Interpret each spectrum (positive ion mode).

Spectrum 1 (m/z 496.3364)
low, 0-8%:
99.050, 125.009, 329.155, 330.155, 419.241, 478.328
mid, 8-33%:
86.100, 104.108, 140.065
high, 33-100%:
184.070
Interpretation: The ion is C24H51NO7P+. A better scan would help confirm this. Retention time: 447 s.

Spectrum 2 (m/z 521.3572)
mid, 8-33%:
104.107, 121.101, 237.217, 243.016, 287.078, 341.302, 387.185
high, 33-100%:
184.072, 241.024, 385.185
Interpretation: Low-mass fragments fit 121.101 C9H13+, 104.107 C5H14NO+. Retention time: 454 s.

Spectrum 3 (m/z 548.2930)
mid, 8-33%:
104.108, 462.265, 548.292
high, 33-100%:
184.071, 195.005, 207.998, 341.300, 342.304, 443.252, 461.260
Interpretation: Tentatively the lipid LPS 18:0 (C24H48NO9P, [M+Na]+). Retention time: 456 s.
Annotated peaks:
  207.998 C3H8NNaO6P+
  443.252 C21H41NaO6P+ (C3H7NO3 lost)
  548.292 C24H48NNaO9P+ precursor

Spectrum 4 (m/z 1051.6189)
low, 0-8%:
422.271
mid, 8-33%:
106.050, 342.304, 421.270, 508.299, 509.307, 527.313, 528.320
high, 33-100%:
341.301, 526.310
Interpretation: The ion is C48H97N2O18P2+. Some main peaks are unassigned, so the spectrum may be mixed. Retention time: 457 s.

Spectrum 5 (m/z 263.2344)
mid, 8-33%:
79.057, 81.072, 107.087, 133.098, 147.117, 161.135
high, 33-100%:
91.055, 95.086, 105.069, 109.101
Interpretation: Best ion formula, uncertain: C18H31O+. Retention time: 467 s.

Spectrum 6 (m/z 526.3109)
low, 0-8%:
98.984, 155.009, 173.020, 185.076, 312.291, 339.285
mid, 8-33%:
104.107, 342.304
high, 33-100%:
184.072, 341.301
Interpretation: Tentatively the lipid LPS 18:0 (C24H48NO9P, [M+H]+). Retention time: 450 s.
Annotated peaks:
  98.984 H4O4P+
  104.107 C5H14NO+
  173.020 C3H10O6P+
  184.072 C5H15NO4P+
  312.291 C19H38NO2+

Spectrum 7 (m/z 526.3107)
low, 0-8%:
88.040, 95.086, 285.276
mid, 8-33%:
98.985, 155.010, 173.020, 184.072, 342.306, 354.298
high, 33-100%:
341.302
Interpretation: The ion is C24H49NO9P+. Retention time: 455 s.

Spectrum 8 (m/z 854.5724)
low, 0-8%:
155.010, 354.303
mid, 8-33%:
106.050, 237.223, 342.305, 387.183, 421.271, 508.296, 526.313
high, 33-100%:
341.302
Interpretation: Best ion formula, uncertain: C43H85NO13P+. Retention time: 460 s.

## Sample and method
Organism or sample type: Mus musculus
Instrument: maXis 4G
This injection: treatment: vehicle; extract: methanol-water (7:3); material: stomach
Study: Bile acids gavage experiment
